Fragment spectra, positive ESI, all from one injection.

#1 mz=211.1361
Intense (over 30%): m/z 149.0617 [C9H9O2+ (loss of C3H10O)] / 211.1369 [precursor]
Moderate (5 to 30%): m/z 95.0515 [C6H7O+] / 105.0364 / 105.0728 / 111.0494 / 112.0497 / 150.0643 / 151.0794 / 157.1019 [C12H13+ (loss of 3 H2O)] / 169.1286 / 193.1238 [C12H17O2+ (loss of H2O)]
Faint (up to 5%): m/z 123.0843 / 133.1076
Annotation: Likely formula C12H18O3 ([M+H]+, ion C12H19O3+). This scan alone may not settle the call. Elutes at 267 s.

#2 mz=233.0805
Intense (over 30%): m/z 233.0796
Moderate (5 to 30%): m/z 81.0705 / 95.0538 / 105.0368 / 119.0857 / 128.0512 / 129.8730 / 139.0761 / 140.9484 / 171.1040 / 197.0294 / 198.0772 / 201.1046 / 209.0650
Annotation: Ion formula probably C11H14NaO4+. Elutes at 291 s.

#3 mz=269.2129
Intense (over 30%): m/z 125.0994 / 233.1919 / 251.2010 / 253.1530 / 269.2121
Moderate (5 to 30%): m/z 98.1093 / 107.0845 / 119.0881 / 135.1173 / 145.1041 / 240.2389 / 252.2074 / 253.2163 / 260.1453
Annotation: Ion formula probably C16H29O3+. Elutes at 279 s.

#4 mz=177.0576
Intense (over 30%): m/z 149.0261 [C8H5O3+ (loss of C2H4)] / 177.0576 [precursor]
Moderate (5 to 30%): m/z 91.1016 / 99.0607 / 107.9159 / 119.0556 / 121.0302 [C7H5O2+ (loss of C3H4O)] / 121.1097 / 122.0215 / 140.8236 / 150.0295 / 158.0076 / 162.1296 / 167.0334
Annotation: The ion is C10H9O3+. This scan alone may not settle the call. Elutes at 280 s.
Structure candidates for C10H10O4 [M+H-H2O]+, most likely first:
- Monoethyl phthalate, CCOC(=O)c1ccccc1C(=O)O: 29%
- none of these: 71%

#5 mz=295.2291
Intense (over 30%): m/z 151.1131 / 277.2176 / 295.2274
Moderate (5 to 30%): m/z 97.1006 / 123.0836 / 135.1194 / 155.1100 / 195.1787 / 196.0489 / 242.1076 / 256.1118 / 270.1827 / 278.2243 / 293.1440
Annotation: The ion is C18H31O3+. Some main peaks are unassigned, so the spectrum may be mixed. Elutes at 286 s.

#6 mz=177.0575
Intense (over 30%): m/z 149.0257 [C8H5O3+ (loss of C2H4)]
Moderate (5 to 30%): m/z 121.0287 [C7H5O2+ (loss of C3H4O)] / 150.0289 / 177.0591
Faint (up to 5%): m/z 107.0503 / 111.0817 / 113.0472 / 125.1083 / 133.1076 / 141.0950 / 149.0970 / 151.0293 / 165.0585 / 167.0360
Annotation: The ion is C10H9O3+. This scan alone may not settle the call. Elutes at 278 s.
Structure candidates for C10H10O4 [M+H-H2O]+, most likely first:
- Monoethyl phthalate, CCOC(=O)c1ccccc1C(=O)O: 32%
- none of these: 68%

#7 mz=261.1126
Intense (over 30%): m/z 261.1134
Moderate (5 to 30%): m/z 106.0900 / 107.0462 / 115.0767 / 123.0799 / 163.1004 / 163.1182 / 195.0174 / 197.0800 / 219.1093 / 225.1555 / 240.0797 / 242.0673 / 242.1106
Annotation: Ion formula probably C13H18NaO4+. This ion alone may not settle the call. Elutes at 277 s.

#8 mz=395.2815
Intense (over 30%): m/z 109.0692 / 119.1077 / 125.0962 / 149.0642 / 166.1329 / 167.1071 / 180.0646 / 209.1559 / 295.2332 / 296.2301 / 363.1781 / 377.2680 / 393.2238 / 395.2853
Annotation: Ion formula probably C23H39O5+. Some main peaks are unassigned, so the spectrum may be mixed. Elutes at 280 s.

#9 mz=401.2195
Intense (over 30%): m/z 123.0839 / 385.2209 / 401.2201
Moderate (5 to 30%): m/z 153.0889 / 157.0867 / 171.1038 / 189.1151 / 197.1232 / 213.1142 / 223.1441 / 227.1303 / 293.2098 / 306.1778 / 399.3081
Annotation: Ion formula probably C20H33O8+. This ion alone may not settle the call. Elutes at 246 s.

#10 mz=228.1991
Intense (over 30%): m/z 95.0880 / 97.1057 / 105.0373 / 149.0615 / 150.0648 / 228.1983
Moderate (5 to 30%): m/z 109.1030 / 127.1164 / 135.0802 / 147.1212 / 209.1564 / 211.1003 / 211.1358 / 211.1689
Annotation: Ion formula probably C13H26NO2+. This scan alone may not settle the call. Some main peaks are unassigned, so the spectrum may be mixed. Elutes at 271 s.

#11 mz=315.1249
Intense (over 30%): m/z 149.0627 [C9H9O2+ (*CCOC(=O)c1ccccc1)]
Moderate (5 to 30%): m/z 105.0361 [C7H5O+ benzoyl] / 150.0667
Faint (up to 5%): m/z 106.0382 / 123.1206 / 125.0970 / 151.0651 / 189.1127 / 208.0966 / 245.9052 / 279.1962 / 279.2283 / 295.2261 / 297.2117
Annotation: Likely Diethylene glycol dibenzoate, O=C(OCCOCCOC(=O)c1ccccc1)c1ccccc1 (C18H18O5, [M+H]+). This scan alone may not settle the call. Elutes at 287 s.
Structure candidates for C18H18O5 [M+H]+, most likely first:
- Diethylene glycol dibenzoate, O=C(OCCOCCOC(=O)c1ccccc1)c1ccccc1: 83%
- none of these: 17%

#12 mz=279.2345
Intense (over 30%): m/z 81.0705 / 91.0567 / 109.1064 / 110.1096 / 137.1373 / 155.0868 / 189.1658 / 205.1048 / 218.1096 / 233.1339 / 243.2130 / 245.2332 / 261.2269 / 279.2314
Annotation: Ion formula probably C18H31O2+. Elutes at 294 s.

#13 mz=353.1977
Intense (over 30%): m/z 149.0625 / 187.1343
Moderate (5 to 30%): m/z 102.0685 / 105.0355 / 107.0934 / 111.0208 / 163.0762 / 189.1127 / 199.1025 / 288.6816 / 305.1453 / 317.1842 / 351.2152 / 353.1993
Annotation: No confident match or formula. Elutes at 293 s.

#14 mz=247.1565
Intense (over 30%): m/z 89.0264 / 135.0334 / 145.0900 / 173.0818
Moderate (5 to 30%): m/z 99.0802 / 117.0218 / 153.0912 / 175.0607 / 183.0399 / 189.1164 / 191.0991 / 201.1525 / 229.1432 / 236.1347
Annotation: Ion formula probably C12H23O5+. Some main peaks are unassigned, so the spectrum may be mixed. Elutes at 290 s.

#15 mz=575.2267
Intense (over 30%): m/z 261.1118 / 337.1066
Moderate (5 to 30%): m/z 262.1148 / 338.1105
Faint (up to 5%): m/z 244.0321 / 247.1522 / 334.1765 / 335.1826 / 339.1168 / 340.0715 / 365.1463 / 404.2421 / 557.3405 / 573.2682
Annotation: Ion formula probably C31H36NaO9+. Elutes at 240 s.

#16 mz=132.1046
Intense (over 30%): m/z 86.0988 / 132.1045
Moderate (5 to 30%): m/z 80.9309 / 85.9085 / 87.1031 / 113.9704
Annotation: Precursor loses CH2O2 to 86.0988. By mass alone: 86.0988 C5H12N+. Possible markers: 86.0988 (leucine or isoleucine immonium). Elutes at 290 s.

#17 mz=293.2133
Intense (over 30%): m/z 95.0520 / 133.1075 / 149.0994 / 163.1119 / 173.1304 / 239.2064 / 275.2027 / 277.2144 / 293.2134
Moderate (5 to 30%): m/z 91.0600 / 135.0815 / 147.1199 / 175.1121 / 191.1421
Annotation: The ion is C18H29O3+. Some main peaks are unassigned, so the spectrum may be mixed. Elutes at 294 s.

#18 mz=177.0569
Intense (over 30%): m/z 149.0254 [C8H5O3+ (loss of C2H4)]
Moderate (5 to 30%): m/z 91.0522 / 97.9970 / 119.0494 [C8H7O+ (loss of C2H2O2)] / 121.1052 / 123.0908 / 128.9526 / 131.0992 / 133.0983 / 147.0837 / 150.0267 / 161.0932 / 167.0358 / 171.0780
Annotation: Tentatively Monoethyl phthalate, CCOC(=O)c1ccccc1C(=O)O (C10H10O4, [M+H-H2O]+). This scan alone may not settle the call. Elutes at 281 s.
Structure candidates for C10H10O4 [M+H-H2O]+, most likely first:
- Monoethyl phthalate, CCOC(=O)c1ccccc1C(=O)O: 70%
- none of these: 30%

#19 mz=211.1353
Intense (over 30%): m/z 105.0363 / 149.0621 [C9H9O2+ (loss of C3H10O)] / 150.0628 / 211.1365 [precursor]
Moderate (5 to 30%): m/z 79.0572 / 82.9952 / 99.0586 / 175.1504 / 187.0829 / 193.1226 [C12H17O2+ (loss of H2O)] / 193.1596 / 195.0990 / 195.1389 / 201.0964
Annotation: Ion formula probably C12H19O3+. Elutes at 266 s.

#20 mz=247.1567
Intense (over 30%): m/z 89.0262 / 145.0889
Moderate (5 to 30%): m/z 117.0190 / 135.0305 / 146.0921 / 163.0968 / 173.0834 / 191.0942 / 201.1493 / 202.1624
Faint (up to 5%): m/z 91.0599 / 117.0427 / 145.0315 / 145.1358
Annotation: Ion formula probably C12H23O5+. This scan alone may not settle the call. Some main peaks are unassigned, so the spectrum may be mixed. Elutes at 285 s.

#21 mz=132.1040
Intense (over 30%): m/z 86.0984 [C5H12N+ (loss of CH2O2)] / 132.1037 [precursor]
Moderate (5 to 30%): m/z 87.1024 / 91.0523 / 129.0634 / 130.1338
Faint (up to 5%): m/z 98.8589
Annotation: Ion formula probably C6H14NO2+. Likely class: Carboxylic acids and derivatives. Elutes at 259 s.
Structure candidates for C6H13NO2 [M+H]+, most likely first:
- Leucine, CC(C)CC(N)C(=O)O: 26%
- none of these: 74%

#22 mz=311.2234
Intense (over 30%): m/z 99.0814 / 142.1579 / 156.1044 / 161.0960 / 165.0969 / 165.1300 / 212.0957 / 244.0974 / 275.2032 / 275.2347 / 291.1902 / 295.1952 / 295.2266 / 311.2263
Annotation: Ion formula probably C18H31O4+. Some main peaks are unassigned, so the spectrum may be mixed. Elutes at 258 s.

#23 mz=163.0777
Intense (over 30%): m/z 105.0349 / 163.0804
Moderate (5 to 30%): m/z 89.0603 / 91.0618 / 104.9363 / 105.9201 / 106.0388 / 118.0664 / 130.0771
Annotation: By mass alone: 89.0603 C4H9O2+. Ranked ion formulas (unconfirmed): C10H11O2+ (score 0.56, explains 53%). Elutes at 274 s.

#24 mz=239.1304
Intense (over 30%): m/z 105.0346 [C7H5O+] / 163.0782 [C10H11O2+ (loss of C3H8O2)]
Moderate (5 to 30%): m/z 93.0760 / 99.0883 / 117.0932 [C6H13O2+] / 117.1158 / 119.0903 / 133.1145 / 142.0932 / 147.0429 / 155.0852 [C12H11+ (loss of CH8O4)] / 164.0822 / 215.0967 / 237.1932
Annotation: Ion formula probably C13H19O4+. Elutes at 279 s.
Structure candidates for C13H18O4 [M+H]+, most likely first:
- 1-(2-hydroxypropoxy)propan-2-yl benzoate, CC(O)COCC(C)OC(=O)c1ccccc1: 29%
- 1-(1-hydroxypropan-2-yloxy)propan-2-yl benzoate, CC(CO)OCC(C)OC(=O)c1ccccc1: 5%
- none of these: 66%

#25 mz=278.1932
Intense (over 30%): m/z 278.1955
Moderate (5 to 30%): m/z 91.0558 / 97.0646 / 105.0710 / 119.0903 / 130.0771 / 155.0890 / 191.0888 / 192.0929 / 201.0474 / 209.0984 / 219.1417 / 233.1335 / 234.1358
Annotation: Ion formula probably C20H24N+. Elutes at 269 s.

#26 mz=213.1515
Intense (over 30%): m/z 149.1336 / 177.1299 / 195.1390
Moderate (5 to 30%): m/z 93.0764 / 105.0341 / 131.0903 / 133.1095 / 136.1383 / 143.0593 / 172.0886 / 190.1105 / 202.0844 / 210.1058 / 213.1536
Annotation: Ion formula probably C12H21O3+. Elutes at 254 s.

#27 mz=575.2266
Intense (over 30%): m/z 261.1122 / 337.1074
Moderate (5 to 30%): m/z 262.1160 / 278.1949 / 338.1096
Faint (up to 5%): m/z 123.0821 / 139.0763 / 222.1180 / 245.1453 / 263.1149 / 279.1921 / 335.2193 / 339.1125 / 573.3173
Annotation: Ion formula probably C31H36NaO9+. Elutes at 245 s.

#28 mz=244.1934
Intense (over 30%): m/z 226.1825 [C13H24NO2+ (loss of H2O)]
Moderate (5 to 30%): m/z 97.1047 / 113.1042 / 131.0030 / 163.1476 / 180.1772 [C12H22N+ (loss of CH2O2 + H2O)] / 181.1662 / 183.1317 / 202.1577 / 222.1093 / 227.1863 / 229.1478 / 231.1075 / 244.1899
Annotation: Likely formula C13H25NO3 ([M+H]+, ion C13H26NO3+). Elutes at 249 s.
Structure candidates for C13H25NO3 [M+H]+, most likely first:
- N-Undecanoylglycine, CCCCCCCCCCC(=O)NCC(=O)O: 21%
- none of these: 79%

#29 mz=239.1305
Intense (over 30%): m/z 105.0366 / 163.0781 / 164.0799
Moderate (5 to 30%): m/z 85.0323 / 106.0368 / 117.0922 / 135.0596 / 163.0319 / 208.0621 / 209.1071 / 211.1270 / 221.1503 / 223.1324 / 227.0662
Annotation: Ion formula probably C13H19O4+. Some main peaks are unassigned, so the spectrum may be mixed. Elutes at 276 s.

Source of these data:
Sample origin: Homo sapiens
MS platform: maXis
Preparation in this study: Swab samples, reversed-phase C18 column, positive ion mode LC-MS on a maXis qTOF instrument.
Material: swab, nose
Method: C18 column, positive mode, maXis
Dataset: Surferbiome Morocco
MassIVE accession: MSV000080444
